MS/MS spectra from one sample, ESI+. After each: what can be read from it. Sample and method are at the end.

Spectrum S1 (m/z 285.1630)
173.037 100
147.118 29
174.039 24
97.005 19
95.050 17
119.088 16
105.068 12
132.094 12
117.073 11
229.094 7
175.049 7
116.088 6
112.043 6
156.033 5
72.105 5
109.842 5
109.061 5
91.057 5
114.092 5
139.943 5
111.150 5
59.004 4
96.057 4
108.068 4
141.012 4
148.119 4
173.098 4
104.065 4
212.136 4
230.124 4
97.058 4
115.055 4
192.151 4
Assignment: Likely formula C15H25O3P ([M+H]+, ion C15H26O3P+). Class: Benzene and substituted derivatives. This scan alone may not settle the call. Eluted at 352 s.
Peak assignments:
- 97.005 CH6O3P+ (C14H20 lost)
- 105.068 C8H9+ (C7H17O3P lost)
- 147.118 C11H15+ (C4H11O3P lost)
- 173.037 C7H10O3P+ (C8H16 lost)
- 175.049 C7H12O3P+ (C8H14 lost)

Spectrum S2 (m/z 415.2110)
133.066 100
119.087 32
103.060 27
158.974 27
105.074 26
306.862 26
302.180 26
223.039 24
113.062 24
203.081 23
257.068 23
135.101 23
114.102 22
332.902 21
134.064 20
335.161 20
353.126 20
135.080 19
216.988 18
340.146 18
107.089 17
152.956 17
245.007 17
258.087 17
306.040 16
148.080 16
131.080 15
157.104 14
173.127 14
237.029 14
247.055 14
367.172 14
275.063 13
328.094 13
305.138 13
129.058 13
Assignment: Ion formula probably C24H31O6+. Much of the strong signal is not assigned to this ion. Eluted at 331 s.

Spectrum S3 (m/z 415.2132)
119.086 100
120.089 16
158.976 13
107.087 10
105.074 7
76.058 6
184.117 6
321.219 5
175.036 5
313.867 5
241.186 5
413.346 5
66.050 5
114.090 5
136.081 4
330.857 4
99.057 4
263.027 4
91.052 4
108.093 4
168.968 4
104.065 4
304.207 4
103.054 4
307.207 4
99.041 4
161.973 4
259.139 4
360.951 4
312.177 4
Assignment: Ion formula probably C24H31O6+. Eluted at 315 s.
Peak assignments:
- 91.052 C7H7+
- 119.086 C9H11+

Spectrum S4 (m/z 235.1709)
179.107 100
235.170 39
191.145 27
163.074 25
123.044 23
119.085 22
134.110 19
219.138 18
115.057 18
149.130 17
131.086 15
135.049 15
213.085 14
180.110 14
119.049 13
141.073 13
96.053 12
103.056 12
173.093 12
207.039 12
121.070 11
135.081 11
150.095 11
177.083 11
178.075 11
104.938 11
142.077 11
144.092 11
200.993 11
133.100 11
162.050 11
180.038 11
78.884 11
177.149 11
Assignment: Ion formula probably C15H23O2+. Eluted at 351 s.
Peak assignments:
- 119.049 C8H7O+ (C7H16O lost)
- 119.085 C9H11+ (C6H12O2 lost)
- 123.044 C7H7O2+ (C8H16 lost)
- 131.086 C10H11+ (C5H12O2 lost)
- 133.100 C10H13+ (C5H10O2 lost)
- 135.081 C9H11O+ (C6H12O lost)
- 149.130 C11H17+ (C4H6O2 lost)
- 163.074 C10H11O2+ (C5H12 lost)
- 179.107 C11H15O2+ (C4H8 lost)
- 219.138 C14H19O2+ (CH4 lost)
- 235.170 precursor

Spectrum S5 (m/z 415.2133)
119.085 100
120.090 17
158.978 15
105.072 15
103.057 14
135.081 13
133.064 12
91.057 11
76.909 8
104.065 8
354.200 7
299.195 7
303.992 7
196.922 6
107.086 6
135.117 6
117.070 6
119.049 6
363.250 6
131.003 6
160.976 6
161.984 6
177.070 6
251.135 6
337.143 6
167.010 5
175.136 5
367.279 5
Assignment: Ion formula probably C24H31O6+. Eluted at 312 s.
Peak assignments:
- 107.086 C8H11+
- 117.070 C9H9+
- 119.049 C8H7O+
- 119.085 C9H11+
- 133.064 C9H9O+
- 135.081 C9H11O+
- 135.117 C10H15+
- 177.070 C14H9+
- 337.143 C21H21O4+ (C3H10O2 lost)

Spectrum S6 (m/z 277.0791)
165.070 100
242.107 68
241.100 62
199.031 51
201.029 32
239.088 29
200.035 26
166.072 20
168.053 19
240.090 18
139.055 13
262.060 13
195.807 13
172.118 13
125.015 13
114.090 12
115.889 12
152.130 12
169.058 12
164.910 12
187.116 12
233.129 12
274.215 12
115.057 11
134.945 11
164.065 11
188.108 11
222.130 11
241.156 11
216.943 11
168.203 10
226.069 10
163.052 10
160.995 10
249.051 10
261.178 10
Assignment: Ion formula probably C19H14Cl+. Much of the strong signal is not assigned to this ion. Eluted at 277 s.

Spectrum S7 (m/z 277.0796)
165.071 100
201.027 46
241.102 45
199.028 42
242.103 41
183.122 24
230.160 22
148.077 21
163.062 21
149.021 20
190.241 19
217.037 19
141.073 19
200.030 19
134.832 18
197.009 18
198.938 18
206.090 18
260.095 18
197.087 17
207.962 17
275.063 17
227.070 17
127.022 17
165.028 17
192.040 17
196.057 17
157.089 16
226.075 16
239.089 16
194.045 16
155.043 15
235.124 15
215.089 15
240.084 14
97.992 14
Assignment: Ion formula probably C19H14Cl+. Much of the strong signal is not assigned to this ion. Eluted at 278 s.

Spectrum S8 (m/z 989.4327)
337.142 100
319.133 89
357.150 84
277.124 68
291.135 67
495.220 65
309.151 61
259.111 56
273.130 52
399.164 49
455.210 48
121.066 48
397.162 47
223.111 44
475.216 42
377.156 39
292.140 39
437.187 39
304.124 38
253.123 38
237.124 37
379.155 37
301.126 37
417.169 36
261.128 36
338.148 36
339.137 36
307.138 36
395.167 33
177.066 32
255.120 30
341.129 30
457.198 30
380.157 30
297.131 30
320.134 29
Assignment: [2M+H]+ of C26H32F2O7; a weak lead is fluocinonide, CC(=O)OCC(=O)C12OC(C)(C)OC1CC1C3CC(F)C4=CC(=O)C=CC4(C)C3(F)C(O)CC12C or something close to it. This ion alone may not settle the call. Eluted at 311 s.
Peak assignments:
- 237.124 C17H17O+

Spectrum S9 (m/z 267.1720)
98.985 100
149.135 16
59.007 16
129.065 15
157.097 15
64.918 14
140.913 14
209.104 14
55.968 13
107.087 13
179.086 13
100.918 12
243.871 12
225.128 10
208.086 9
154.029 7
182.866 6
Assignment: Ion formula probably C12H28O4P+. Much of the strong signal is not assigned to this ion. Eluted at 343 s.

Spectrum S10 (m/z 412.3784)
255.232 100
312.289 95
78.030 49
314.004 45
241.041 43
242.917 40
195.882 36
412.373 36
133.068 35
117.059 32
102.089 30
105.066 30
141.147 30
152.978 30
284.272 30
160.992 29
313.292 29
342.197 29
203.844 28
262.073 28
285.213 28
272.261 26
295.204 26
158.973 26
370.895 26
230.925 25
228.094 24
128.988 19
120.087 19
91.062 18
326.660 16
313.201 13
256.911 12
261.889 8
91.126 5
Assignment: Ion formula probably C25H50NO3+. Much of the strong signal is not assigned to this ion. Eluted at 334 s.

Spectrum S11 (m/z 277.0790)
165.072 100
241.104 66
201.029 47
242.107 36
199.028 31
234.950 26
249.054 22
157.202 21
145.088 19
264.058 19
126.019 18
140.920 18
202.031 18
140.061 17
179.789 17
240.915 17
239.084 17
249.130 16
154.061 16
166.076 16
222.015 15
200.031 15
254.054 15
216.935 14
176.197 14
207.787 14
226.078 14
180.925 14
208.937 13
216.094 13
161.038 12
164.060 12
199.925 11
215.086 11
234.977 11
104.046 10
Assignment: Ion formula probably C11H12F3N2O3+. Much of the strong signal is not assigned to this ion. Eluted at 276 s.

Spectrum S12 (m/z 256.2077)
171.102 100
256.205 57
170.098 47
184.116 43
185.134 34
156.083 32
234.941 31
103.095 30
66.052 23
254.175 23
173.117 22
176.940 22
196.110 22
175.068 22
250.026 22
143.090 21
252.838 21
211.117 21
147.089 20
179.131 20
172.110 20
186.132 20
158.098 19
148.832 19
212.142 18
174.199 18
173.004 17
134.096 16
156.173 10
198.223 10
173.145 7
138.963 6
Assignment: Ion formula probably C18H26N+. This scan alone may not settle the call. Much of the strong signal is not assigned to this ion. Eluted at 336 s.

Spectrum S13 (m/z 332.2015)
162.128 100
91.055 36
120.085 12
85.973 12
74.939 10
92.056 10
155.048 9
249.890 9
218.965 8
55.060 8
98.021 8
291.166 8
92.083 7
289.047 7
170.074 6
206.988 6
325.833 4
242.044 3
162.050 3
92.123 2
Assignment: Likely CC(C)N(CCC(=O)c1ccc2ccccc2c1)Cc1ccccc1 (C23H25NO, [M+H]+). Class: Naphthalenes. Eluted at 258 s.
Possible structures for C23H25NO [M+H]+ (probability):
- CC(C)N(CCC(=O)c1ccc2ccccc2c1)Cc1ccccc1: 0.71
- 3-[benzyl(propan-2-yl)amino]-1-naphthalen-1-ylpropan-1-one, CC(C)N(CCC(=O)c1cccc2ccccc12)Cc1ccccc1: 0.07
- other: 0.22
Peak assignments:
- 91.055 C7H7+ benzyl/tropylium
- 155.048 C11H7O+ (*C(=O)c1ccc2ccccc2c1)
- 162.128 C11H16N+ (*CN(Cc1ccccc1)C(C)C)

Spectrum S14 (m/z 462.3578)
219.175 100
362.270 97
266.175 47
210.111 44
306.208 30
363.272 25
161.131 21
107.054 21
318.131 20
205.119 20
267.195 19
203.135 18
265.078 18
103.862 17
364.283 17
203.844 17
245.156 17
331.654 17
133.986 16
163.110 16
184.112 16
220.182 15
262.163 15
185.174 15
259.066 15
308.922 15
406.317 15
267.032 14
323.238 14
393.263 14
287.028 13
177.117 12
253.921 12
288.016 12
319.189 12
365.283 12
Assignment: Ion formula probably C28H48NO4+. This scan alone may not settle the call. Eluted at 284 s.
Peak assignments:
- 161.131 C12H17+
- 163.110 C11H15O+
- 184.112 C13H14N+
- 205.119 C13H17O2+
- 210.111 C11H16NO3+
- 219.175 C15H23O+
- 266.175 C15H24NO3+ (C13H24O lost)
- 267.195 C16H27O3+ (C12H21NO lost)
- 306.208 C18H28NO3+ (C10H20O lost)
- 319.189 C19H27O4+ (C9H21N lost)
- 362.270 C22H36NO3+ (C6H12O lost)
- 364.283 C22H38NO3+ (C6H10O lost)
- 365.283 C26H37O+ (C2H11NO3 lost)

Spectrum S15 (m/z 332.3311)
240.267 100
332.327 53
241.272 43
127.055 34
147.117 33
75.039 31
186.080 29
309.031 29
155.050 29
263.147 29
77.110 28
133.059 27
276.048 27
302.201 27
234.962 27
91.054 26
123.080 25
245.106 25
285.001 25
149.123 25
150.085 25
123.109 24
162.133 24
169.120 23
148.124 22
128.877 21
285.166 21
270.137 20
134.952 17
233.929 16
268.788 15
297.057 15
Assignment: [M]+ of C23H42N; a weak lead is Benzyl-dimethyl-tetradecylammonium, CCCCCCCCCCCCCC[N+](C)(C)Cc1ccccc1 or something close to it. Much of the strong signal is not assigned to this ion. Eluted at 352 s.

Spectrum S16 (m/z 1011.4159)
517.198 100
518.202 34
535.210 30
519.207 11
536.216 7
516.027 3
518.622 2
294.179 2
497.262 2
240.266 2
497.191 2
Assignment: Tentatively fluocinonide, CC(=O)OCC(=O)C12OC(C)(C)OC1CC1C3CC(F)C4=CC(=O)C=CC4(C)C3(F)C(O)CC12C (C26H32F2O7, [2M+Na]+). Class: Steroids and steroid derivatives. This ion alone may not settle the call. Eluted at 309 s.

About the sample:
Mass spectrometer: maXis
Dose: 10 µM
Extract: methanol
Run type: standard
Study: NIH Pharmacologically Active Library
